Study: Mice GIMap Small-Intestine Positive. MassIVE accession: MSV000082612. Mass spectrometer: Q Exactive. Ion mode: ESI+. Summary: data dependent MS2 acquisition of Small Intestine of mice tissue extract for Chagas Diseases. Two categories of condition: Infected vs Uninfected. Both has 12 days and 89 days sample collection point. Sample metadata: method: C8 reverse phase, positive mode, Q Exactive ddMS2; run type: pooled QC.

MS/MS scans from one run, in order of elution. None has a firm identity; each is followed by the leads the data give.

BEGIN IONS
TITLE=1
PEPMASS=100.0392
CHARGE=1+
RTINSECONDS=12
54.034 3
55.018 13 C3H3O+
55.055 13
56.050 8 C3H6N+
57.070 5
58.065 9
72.044 100 C3H6NO+
72.081 12
82.029 10 C4H4NO+
82.065 5
83.013 2
83.049 2
100.039 46 precursor
END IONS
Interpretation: Tentatively Succinimide, O=C1CCC(=O)N1 (C4H5NO2, [M+H]+).
Possible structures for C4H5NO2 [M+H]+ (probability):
- 0.56 Succinimide, O=C1CCC(=O)N1
- 0.12 5-iminooxolan-2-one, N=C1CCC(=O)O1
- 0.32 none of these

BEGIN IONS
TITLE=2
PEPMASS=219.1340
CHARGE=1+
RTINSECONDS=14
55.054 6 C4H7+
57.070 9 C4H9+
67.054 16 C5H7+
69.033 5 C4H5O+
69.070 10 C5H9+
72.081 29 C4H10N+
79.054 16 C6H7+
81.070 16 C6H9+
85.028 5 C4H5O2+
91.054 24 C7H7+
93.070 26 C7H9+
95.049 5 C6H7O+
95.085 13 C7H11+
105.070 27 C8H9+
107.049 8 C7H7O+
107.085 17 C8H11+
109.101 5 C8H13+
113.060 35 C6H9O2+
117.070 12
120.081 100 C8H10N+
121.101 21
131.086 12
135.117 19
145.101 12
146.060 16
146.096 11
149.132 5
163.148 5
173.095 5
173.132 5
174.054 5
174.091 5
191.117 9
201.125 5
203.143 10
219.137 12
END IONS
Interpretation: Likely formula C9H18N2O4 ([M+H]+, ion C9H19N2O4+).

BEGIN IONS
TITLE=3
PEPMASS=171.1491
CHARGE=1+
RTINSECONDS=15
55.055 5 C4H7+
56.050 2
58.065 5 C3H8N+
60.045 5 C2H6NO+
70.065 100 C4H8N+
72.044 12 C3H6NO+
72.081 19 C4H10N+
83.060 3
83.085 2
84.044 6 C4H6NO+
84.081 29 C5H10N+
86.097 3
89.071 11 C3H9N2O+
96.068 9
100.076 40 C5H10NO+
102.020 6
104.108 4
110.071 22
111.075 8
112.896 10
120.032 9
125.071 11
125.090 8
126.055 5
126.091 2
129.102 7 C6H13N2O+
130.016 6
130.034 5
130.086 5
147.113 5
148.026 12
153.026 20
153.036 3
156.077 6
171.149 24 precursor
END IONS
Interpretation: Ion formula probably C9H19N2O+.

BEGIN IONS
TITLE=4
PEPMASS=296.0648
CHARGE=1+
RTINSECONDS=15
60.081 3
71.073 2
86.096 23 C5H12N+
104.107 100 C5H14NO+ choline
236.992 34 C5H11KO6P+ (*CCOP(=O)([O-])OCC(O)CO)
296.066 50 precursor
END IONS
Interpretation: [M+K]+ of C8H20NO6P, probably Glycero-3-phosphocholine, C[N+](C)(C)CCOP(=O)([O-])OCC(O)CO. Class: Glycerophospholipids.
Possible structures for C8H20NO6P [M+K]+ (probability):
- 0.87 Glycero-3-phosphocholine, C[N+](C)(C)CCOP(=O)([O-])OCC(O)CO
- 0.13 none of these

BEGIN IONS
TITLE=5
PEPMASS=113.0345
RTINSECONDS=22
68.013 1
69.034 4
70.029 44 C3H4NO+
95.024 4 C4H3N2O+
96.008 27 C4H2NO2+
113.034 100 precursor
END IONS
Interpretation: [M+H]+ of C4H4N2O2; a weak lead is Uracil, O=c1cc[nH]c(=O)[nH]1 or something close to it. Class: Diazines.
Possible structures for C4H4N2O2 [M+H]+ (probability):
- 0.39 Uracil, O=c1cc[nH]c(=O)[nH]1
- 0.61 none of these

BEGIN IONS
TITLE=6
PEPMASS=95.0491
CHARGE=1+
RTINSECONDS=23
51.023 1
53.002 1
53.039 16 C4H5+
55.018 1
55.055 9
56.965 9
65.039 4 C5H5+
66.004 1
67.054 35 C5H7+
68.050 12
70.892 1
72.028 1
75.010 5
77.039 4 C6H5+ phenyl
84.015 5
93.070 4
95.049 100 precursor
END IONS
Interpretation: [M+H]+ of C6H6O, probably Phenol, Oc1ccccc1.
Possible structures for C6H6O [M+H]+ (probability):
- 0.73 Phenol, Oc1ccccc1
- 0.03 bicyclo[2.2.0]hex-5-en-2-one, O=C1CC2C=CC12
- 0.24 none of these

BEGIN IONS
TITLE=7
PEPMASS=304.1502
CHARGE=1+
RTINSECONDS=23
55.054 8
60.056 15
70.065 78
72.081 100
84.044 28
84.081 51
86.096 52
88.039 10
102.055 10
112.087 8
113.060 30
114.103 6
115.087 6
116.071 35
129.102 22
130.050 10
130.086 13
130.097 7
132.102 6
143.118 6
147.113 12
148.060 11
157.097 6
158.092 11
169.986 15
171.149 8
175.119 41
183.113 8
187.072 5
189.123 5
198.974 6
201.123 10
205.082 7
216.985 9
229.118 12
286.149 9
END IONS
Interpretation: Mass differences fit C2H5NO2 to 229.118, C6H10O4 to 158.092. Small ions: 171.149 C9H19N2O+, 158.092 C6H12N3O2+, 157.097 C7H13N2O2+, 148.060 C5H10NO4+, 147.113 C6H15N2O2+, 143.118 C7H15N2O+, 132.102 C6H14NO2+, 130.097 C5H12N3O+, 130.086 C6H12NO2+, 130.050 C5H8NO3+, 129.102 C6H13N2O+, 116.071 C5H10NO2+, 115.087 C5H11N2O+, 114.103 C5H12N3+, 113.060 C6H9O2+, 112.087 C5H10N3+, 102.055 C4H8NO2+, 88.039 C3H6NO2+, 86.096 C5H12N+, 84.081 C5H10N+, 84.044 C4H6NO+, 72.081 C4H10N+, 70.065 C4H8N+, 55.054 C4H7+. Possible markers: 86.096 (leucine or isoleucine immonium), 84.081 (lysine or pipecolate immonium), 84.044 (glutamate or glutamine fragment). Ranked ion formulas (unconfirmed): C12H22N3O6+, score 0.47.

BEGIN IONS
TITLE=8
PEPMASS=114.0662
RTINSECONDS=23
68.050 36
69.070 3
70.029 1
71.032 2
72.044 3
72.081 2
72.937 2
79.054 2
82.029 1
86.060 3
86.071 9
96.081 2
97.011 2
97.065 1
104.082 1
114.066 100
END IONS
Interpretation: Ion formula C4H8N3O+; adduct and structure open.

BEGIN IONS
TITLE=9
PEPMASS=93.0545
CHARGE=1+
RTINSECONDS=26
53.039 6
57.034 100 C3H5O+
71.073 2
75.044 8 C3H7O2+
91.054 16
END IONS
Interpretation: [M+H]+ of C3H8O3, probably Glycerol, OCC(O)CO. Class: Organooxygen compounds.
Possible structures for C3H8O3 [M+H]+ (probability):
- 0.75 Glycerol, OCC(O)CO
- 0.25 none of these

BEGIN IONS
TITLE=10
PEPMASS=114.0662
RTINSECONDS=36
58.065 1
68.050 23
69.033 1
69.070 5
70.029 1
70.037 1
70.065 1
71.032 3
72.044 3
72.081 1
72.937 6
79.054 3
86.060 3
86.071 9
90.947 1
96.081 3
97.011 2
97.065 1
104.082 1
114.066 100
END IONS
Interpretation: Ion formula C4H8N3O+; adduct and structure open.

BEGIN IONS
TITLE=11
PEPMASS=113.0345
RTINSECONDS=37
69.034 8
70.029 44 C3H4NO+
95.024 4 C4H3N2O+
96.008 28 C4H2NO2+
113.034 100 precursor
END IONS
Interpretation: [M+H]+ of C4H4N2O2; a weak lead is Uracil, O=c1cc[nH]c(=O)[nH]1 or something close to it. Class: Diazines.
Possible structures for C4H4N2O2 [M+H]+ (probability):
- 0.40 Uracil, O=c1cc[nH]c(=O)[nH]1
- 0.60 none of these

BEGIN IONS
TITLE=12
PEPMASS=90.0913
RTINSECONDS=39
56.965 10
70.065 8
72.081 100 C4H10N+
90.091 48 precursor
END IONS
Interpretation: [M+H]+ of C4H11NO; a weak lead is Dimethylethanolamine, CN(C)CCO or something close to it. Class: Organonitrogen compounds.
Possible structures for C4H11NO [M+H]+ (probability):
- 0.49 Dimethylethanolamine, CN(C)CCO
- 0.51 none of these

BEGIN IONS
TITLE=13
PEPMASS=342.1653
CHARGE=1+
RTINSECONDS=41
70.065 100 C4H8N+
83.060 4
84.044 5 C4H6NO+
93.045 3
102.055 3
110.071 38 C5H8N3+
116.071 17 C5H10NO2+
156.077 3
199.108 20 C9H15N2O3+
227.102 47 C10H15N2O4+
324.146 3
342.162 13 precursor
END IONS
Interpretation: Likely Pro-Glu-Pro, O=C(O)CCC(NC(=O)C1CCCN1)C(=O)N1CCCC1C(=O)O or a close isomer (C15H23N3O6, [M+H]+). Class: Polypeptides.
Possible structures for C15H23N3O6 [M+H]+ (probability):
- 0.72 Pro-Glu-Pro, O=C(O)CCC(NC(=O)C1CCCN1)C(=O)N1CCCC1C(=O)O
- 0.28 none of these

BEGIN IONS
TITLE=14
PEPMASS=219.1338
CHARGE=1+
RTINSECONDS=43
60.045 100 C2H6NO+
72.081 7 C4H10N+
74.060 6 C3H8NO+
86.096 76 C5H12N+
87.055 4
128.107 3
132.102 57 C6H14NO2+
173.128 33 C8H17N2O2+
201.123 7 C9H17N2O3+
219.134 20 precursor
END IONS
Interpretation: Likely formula C9H18N2O4 ([M+H]+, ion C9H19N2O4+).
Possible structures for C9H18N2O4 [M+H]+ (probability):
- 0.30 Serylleucine, CC(C)CC(NC(=O)C(N)CO)C(=O)O
- 0.13 Ser-Ile, CCC(C)C(NC(=O)C(N)CO)C(=O)O
- 0.57 none of these

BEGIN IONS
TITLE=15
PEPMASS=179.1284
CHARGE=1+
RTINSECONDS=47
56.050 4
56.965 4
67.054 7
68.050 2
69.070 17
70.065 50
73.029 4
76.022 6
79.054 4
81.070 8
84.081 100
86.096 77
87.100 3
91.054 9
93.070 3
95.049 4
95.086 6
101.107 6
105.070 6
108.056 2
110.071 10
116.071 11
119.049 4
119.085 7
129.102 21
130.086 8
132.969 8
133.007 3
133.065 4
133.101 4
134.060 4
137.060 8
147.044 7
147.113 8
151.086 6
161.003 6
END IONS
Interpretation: Small ions: 147.113 C6H15N2O2+, 119.085 C9H11+, 110.071 C5H8N3+, 105.070 C8H9+, 101.107 C5H13N2+, 86.096 C5H12N+, 84.081 C5H10N+, 70.065 C4H8N+. Possible markers: 86.096 (leucine or isoleucine immonium), 84.081 (lysine or pipecolate immonium), 70.065 (proline immonium). Ranked ion formulas (unconfirmed): C9H15N4+, score 0.35.

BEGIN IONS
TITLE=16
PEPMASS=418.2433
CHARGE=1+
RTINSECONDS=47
56.050 3
69.070 2
70.065 7 C4H8N+
72.081 14 C4H10N+
74.060 4
83.060 5
84.044 6 C4H6NO+
84.081 8 C5H10N+
86.096 100 C5H12N+
87.055 2
93.044 3
101.071 4
110.071 34
113.060 9 C6H9O2+
116.070 3
129.102 3
130.050 3
132.102 66 C6H14NO2+
147.076 3
187.108 2
253.093 6
END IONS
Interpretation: Ion formula probably C20H36NO8+.
